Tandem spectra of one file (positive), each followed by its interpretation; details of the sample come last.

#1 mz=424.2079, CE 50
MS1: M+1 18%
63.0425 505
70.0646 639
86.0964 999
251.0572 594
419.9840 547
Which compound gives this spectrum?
Best ion formula, uncertain: C20H30N3O7+. A better scan would help confirm this. RT = 321 s.
Peak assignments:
70.0646 C4H8N+
86.0964 C5H12N+

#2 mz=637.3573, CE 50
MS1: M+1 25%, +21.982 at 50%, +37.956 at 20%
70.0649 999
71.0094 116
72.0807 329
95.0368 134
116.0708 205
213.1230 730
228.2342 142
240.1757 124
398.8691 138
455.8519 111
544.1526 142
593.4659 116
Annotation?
Small ions: 116.0708 C5H10NO2+, 72.0807 C4H10N+, 70.0649 C4H8N+. Possible markers: 70.0649 (proline immonium). RT = 319 s

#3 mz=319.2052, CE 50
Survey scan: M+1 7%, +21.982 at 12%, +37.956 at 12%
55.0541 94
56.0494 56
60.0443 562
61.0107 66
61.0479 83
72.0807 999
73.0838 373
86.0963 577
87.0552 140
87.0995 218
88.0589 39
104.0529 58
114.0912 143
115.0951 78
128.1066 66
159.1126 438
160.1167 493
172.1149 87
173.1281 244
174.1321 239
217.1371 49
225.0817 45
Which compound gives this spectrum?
Ion C14H28N3O5+, likely [M+H]+ of C14H27N3O5; structure open. The selected precursor is its M+1 isotope peak. RT = 320 s

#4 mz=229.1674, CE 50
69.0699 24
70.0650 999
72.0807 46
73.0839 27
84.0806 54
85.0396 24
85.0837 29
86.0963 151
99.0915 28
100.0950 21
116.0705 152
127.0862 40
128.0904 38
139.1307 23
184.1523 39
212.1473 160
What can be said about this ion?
Small ions: 116.0705 C5H10NO2+, 86.0963 C5H12N+, 84.0806 C5H10N+, 70.0650 C4H8N+. Possible markers: 86.0963 (leucine or isoleucine immonium), 70.0650 (proline immonium). The spectrum may be mixed. RT = 323 s

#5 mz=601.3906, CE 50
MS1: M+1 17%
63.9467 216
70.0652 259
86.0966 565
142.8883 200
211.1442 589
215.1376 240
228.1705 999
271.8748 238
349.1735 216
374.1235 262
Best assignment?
Small ions: 86.0966 C5H12N+, 70.0652 C4H8N+. Possible markers: 86.0966 (leucine or isoleucine immonium), 70.0652 (proline immonium). RT = 323 s

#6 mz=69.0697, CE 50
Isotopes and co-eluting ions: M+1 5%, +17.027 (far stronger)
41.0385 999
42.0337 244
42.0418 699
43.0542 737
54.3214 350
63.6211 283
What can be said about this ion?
Best ion formula, uncertain: C5H9+. RT = 319 s.
Peak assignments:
41.0385 C3H5+ (loss of C2H4)
43.0542 C3H7+ (loss of C2H2)

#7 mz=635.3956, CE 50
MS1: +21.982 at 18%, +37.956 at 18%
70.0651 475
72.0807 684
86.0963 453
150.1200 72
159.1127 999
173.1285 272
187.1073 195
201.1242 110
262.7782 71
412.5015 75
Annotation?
Candidate ion formulas, none certain: C27H59N2O14+ (score 0.10, explains 78%). Small ions: 173.1285 C8H17N2O2+, 159.1127 C7H15N2O2+, 86.0963 C5H12N+, 72.0807 C4H10N+, 70.0651 C4H8N+. Possible markers: 86.0963 (leucine or isoleucine immonium), 70.0651 (proline immonium). RT = 321 s

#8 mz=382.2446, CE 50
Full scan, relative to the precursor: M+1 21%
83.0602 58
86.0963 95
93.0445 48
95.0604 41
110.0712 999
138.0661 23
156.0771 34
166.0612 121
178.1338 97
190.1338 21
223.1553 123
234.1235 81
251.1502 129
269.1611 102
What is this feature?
Tentatively CCC(C)C(N)C(=O)NC(Cc1cnc[nH]1)C(=O)NC(CC(C)C)C(=O)O or a related isomer (C18H31N5O4, [M+H]+). RT = 322 s.
Ranked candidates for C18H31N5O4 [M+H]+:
CC(C)CC(N)C(=O)NC(Cc1cnc[nH]1)C(=O)NC(CC(C)C)C(=O)O, p=0.15
CCC(C)C(NC(=O)C(Cc1cnc[nH]1)NC(=O)C(N)CC(C)C)C(=O)O, p=0.09
CCC(C)C(N)C(=O)NC(Cc1cnc[nH]1)C(=O)NC(CC(C)C)C(=O)O, p=0.05
CCC(C)C(N)C(=O)NC(Cc1cnc[nH]1)C(=O)NC(C(=O)O)C(C)CC, p=0.04
not listed, p=0.67
Peak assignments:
83.0602 C4H7N2+
86.0963 C5H12N+
93.0445 C5H5N2+
95.0604 C5H7N2+
110.0712 C5H8N3+
166.0612 C7H8N3O2+
178.1338 C10H16N3+
223.1553 C11H19N4O+
234.1235 C12H16N3O2+
251.1502 C12H19N4O2+
269.1611 C12H21N4O3+

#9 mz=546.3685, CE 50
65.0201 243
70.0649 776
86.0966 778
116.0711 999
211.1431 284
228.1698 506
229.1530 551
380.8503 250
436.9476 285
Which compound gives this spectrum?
Small ions: 86.0966 C5H12N+, 70.0649 C4H8N+. Possible markers: 86.0966 (leucine or isoleucine immonium), 70.0649 (proline immonium). The spectrum may be mixed. RT = 322 s

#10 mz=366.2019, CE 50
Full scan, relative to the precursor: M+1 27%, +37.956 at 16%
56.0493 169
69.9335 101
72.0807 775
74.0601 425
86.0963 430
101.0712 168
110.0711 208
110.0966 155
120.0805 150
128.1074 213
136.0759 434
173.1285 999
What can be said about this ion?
Tentatively Thr-Val-Phe, CC(C)C(NC(=O)C(N)C(C)O)C(=O)NC(Cc1ccccc1)C(=O)O or a related isomer (C18H27N3O5, [M+H]+). RT = 320 s.
Ranked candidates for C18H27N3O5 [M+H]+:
Thr-Val-Phe, CC(C)C(NC(=O)C(N)C(C)O)C(=O)NC(Cc1ccccc1)C(=O)O, p=0.21
not listed, p=0.79
Peak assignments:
56.0493 C3H6N+
72.0807 C4H10N+
74.0601 C3H8NO+
86.0963 C5H12N+
101.0712 C4H9N2O+
110.0711 C5H8N3+
110.0966 C7H12N+
120.0805 C8H10N+
128.1074 C7H14NO+
136.0759 C8H10NO+
173.1285 C8H17N2O2+

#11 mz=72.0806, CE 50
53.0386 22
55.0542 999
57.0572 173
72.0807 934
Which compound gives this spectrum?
Ion formula C4H10N+; adduct and structure open. Possibly formed in the source. RT = 319 s.
Peak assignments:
55.0542 C4H7+ (loss of NH3)
72.0807 C4H10N+ (precursor)

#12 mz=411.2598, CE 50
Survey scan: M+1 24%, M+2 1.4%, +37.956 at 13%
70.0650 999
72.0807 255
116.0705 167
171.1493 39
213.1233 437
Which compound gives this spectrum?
Tentatively CC(C)C(N)C(=O)NC(C(=O)N1CCCC1C(=O)N1CCCC1C(=O)O)C(C)C or a related isomer (C20H34N4O5, [M+H]+). Likely class: Polypeptides. RT = 321 s.
Ranked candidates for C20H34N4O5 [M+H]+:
CC(C)C(N)C(=O)NC(C(=O)N1CCCC1C(=O)N1CCCC1C(=O)O)C(C)C, p=0.56
not listed, p=0.44
Peak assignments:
70.0650 C4H8N+
72.0807 C4H10N+
116.0705 C5H10NO2+
213.1233 C10H17N2O3+

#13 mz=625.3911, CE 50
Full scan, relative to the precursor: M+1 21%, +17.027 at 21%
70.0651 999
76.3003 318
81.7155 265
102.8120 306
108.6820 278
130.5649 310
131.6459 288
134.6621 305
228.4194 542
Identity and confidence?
Best ion formula, uncertain: C28H54N6NaO8+. Another ion of the same compound would help confirm this. Much of the strong signal is not assigned to this ion. RT = 323 s

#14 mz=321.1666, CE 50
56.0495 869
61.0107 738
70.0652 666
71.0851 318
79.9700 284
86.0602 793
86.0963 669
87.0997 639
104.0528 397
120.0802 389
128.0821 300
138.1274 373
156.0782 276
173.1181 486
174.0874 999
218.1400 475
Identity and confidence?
Ion C13H26N3O4S+, likely [M+H]+ of C13H25N3O4S; structure open. Likely class: Carboxylic acids and derivatives. The selected precursor is its M+1 isotope peak. The spectrum may be mixed. RT = 323 s

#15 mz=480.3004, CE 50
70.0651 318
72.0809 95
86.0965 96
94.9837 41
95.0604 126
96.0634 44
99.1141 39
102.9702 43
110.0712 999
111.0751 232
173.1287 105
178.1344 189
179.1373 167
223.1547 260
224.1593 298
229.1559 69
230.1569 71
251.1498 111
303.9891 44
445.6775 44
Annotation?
Ion C23H39N6O5+, likely [M+H]+ of C23H38N6O5; structure open. The selected precursor is its M+1 isotope peak. RT = 320 s

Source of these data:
Organism or sample type: Escherichia coli
Acquired on: Thermo Orbitrap Exploris 240
Material: culture supernatant
Time: 4 h
Treatment: untreated growth control
Strain: clinical isolate
Dataset: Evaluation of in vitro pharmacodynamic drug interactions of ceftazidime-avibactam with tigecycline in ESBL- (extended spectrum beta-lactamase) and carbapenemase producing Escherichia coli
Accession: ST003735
